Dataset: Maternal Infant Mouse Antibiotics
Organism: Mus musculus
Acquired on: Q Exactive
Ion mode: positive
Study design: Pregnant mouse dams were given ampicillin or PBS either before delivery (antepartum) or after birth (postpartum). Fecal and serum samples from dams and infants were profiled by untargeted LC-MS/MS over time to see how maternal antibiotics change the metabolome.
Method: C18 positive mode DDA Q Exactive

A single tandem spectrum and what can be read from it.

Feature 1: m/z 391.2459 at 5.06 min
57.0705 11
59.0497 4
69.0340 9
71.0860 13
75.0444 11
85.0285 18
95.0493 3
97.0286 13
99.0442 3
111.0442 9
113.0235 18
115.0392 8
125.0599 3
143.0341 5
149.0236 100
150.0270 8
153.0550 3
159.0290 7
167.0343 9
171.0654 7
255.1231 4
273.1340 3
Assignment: Likely formula C21H36O5 ([M+Na]+, ion C21H36NaO5+). A better scan would help confirm this.
